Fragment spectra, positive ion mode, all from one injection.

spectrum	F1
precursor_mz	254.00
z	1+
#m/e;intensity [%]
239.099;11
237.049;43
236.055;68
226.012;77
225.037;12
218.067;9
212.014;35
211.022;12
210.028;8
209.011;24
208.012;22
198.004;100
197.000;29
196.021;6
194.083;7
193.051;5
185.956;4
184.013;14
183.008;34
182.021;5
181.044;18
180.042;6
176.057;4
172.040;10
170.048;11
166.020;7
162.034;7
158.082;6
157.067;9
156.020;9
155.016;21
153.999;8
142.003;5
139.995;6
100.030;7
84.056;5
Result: Likely metal adduct ion. Estimated probability 0.58.

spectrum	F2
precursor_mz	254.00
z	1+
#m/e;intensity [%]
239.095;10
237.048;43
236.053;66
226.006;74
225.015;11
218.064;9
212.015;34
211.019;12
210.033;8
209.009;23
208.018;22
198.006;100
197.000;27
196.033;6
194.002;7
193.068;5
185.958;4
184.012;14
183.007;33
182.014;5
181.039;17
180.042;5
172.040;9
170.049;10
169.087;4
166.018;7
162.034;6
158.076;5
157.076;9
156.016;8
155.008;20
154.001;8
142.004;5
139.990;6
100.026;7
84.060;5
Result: Likely metal adduct ion. Estimated probability 0.58.

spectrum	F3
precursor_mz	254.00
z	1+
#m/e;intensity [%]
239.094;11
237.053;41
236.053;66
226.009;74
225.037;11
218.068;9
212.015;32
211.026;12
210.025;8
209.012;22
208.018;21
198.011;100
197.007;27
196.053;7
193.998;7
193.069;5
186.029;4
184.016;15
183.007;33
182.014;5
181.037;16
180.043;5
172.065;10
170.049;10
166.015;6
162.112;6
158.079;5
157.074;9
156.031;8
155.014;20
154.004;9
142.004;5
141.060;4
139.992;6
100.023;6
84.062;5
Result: Likely metal adduct ion. Estimated probability 0.56.

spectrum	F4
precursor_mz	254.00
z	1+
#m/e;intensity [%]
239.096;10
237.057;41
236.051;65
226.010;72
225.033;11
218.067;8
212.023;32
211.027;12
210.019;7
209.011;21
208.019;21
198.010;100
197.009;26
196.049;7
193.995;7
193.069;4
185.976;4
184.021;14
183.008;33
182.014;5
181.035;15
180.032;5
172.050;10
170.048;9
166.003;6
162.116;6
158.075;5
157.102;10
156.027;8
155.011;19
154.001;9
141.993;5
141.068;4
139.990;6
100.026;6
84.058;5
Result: Likely metal adduct ion. Estimated probability 0.56.

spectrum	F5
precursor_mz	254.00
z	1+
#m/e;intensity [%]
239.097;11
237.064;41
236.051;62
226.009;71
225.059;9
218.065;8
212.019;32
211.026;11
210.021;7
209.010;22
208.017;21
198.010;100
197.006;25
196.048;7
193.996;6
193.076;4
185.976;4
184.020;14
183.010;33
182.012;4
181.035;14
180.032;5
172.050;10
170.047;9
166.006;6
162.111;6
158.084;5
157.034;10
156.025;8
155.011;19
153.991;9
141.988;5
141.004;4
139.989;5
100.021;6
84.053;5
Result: Likely metal adduct ion. Estimated probability 0.56.

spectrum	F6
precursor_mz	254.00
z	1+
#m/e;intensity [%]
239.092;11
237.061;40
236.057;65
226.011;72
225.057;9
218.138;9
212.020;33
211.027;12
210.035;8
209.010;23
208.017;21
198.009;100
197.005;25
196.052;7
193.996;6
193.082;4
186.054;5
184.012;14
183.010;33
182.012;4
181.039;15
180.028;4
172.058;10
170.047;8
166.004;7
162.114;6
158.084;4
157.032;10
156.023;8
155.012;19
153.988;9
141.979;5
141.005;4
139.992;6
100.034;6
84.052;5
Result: Likely metal adduct ion. Estimated probability 0.56.

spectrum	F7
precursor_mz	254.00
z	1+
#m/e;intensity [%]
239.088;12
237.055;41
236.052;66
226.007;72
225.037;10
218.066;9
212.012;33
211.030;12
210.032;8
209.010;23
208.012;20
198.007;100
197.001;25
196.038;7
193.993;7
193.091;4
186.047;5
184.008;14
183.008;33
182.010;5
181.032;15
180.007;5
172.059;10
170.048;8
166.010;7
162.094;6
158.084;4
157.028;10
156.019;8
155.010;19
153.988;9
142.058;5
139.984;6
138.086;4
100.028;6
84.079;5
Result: Likely metal adduct ion. Estimated probability 0.56.

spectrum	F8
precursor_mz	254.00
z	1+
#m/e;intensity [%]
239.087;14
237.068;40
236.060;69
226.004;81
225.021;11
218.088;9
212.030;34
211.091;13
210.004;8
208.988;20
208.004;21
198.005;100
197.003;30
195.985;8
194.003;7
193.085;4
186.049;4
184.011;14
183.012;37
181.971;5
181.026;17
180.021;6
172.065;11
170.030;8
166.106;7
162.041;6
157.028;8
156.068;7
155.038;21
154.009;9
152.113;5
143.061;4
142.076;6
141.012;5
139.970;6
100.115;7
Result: Reads as calcium adduct ion (CaC8H10N2O3S+). Estimated probability 0.59.

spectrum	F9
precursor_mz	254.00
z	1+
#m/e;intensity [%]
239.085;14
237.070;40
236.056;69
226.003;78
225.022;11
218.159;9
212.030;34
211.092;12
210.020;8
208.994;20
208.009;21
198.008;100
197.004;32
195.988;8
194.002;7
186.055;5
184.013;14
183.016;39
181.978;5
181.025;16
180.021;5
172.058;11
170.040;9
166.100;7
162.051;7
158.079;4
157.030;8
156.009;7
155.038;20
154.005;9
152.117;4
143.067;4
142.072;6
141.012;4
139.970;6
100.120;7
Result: Reads as calcium adduct ion (CaC8H10N2O3S+). Estimated probability 0.59.

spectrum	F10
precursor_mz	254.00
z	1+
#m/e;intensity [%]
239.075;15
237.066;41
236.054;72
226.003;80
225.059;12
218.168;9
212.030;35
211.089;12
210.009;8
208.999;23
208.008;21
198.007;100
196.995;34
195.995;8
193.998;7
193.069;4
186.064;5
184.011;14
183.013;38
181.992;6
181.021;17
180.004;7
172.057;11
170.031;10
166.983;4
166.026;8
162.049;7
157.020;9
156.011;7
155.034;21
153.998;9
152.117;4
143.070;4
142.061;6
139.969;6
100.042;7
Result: Reads as calcium adduct ion (CaC8H10N2O3S+). Estimated probability 0.59.

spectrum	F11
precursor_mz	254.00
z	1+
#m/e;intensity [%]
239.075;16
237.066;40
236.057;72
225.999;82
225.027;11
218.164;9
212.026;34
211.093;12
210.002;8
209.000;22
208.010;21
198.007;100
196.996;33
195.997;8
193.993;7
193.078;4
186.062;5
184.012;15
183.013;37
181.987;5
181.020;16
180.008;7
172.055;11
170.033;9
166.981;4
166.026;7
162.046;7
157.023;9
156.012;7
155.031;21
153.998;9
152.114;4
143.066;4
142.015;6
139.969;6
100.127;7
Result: Reads as calcium adduct ion (CaC8H10N2O3S+). Estimated probability 0.59.

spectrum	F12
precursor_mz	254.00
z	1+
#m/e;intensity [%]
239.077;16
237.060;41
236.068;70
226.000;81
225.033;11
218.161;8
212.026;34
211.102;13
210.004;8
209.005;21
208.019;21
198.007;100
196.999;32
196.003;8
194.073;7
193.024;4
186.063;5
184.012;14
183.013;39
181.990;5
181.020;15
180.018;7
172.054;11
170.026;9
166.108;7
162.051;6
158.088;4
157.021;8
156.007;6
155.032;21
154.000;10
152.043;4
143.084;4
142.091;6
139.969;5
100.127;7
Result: Reads as calcium adduct ion (CaC8H10N2O3S+). Estimated probability 0.59.

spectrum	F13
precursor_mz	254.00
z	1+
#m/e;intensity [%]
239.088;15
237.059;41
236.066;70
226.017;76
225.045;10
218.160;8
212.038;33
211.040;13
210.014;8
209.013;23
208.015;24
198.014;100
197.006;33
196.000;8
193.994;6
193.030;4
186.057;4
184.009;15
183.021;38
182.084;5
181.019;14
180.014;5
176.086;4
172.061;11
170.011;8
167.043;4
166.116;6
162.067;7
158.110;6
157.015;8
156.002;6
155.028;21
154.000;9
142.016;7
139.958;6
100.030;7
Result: Likely metal adduct ion. Estimated probability 0.57.

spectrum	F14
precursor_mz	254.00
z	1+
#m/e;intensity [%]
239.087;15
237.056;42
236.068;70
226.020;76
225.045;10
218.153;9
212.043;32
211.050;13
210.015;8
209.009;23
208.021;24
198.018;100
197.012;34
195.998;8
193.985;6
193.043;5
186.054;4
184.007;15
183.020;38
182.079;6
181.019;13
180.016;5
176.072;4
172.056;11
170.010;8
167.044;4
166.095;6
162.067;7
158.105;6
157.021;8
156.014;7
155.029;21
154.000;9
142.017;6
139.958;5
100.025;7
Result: Likely metal adduct ion. Estimated probability 0.57.

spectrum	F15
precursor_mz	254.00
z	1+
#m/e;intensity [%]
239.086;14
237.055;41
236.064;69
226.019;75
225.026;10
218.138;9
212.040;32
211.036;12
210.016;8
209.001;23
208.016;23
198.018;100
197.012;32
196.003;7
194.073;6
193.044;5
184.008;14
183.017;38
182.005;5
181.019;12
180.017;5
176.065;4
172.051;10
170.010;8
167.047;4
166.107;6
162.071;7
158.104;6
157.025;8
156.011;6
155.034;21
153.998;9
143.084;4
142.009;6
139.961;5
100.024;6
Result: Likely metal adduct ion. Estimated probability 0.57.

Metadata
Source: Xenorhabdus nematophila
Acquired on: LTQ Velos
Study design: Siderophores (desferrioxamines) were collected from Xenorhabdus nematophila and analysed by LC-MS/MS for molecular networking. The runs appear to be HPLC fractions of culture extracts, with no defined treatment groups.
Method: LTQ Velos LC-MS/MS
Project: desferrioxamine Xenorhabdus
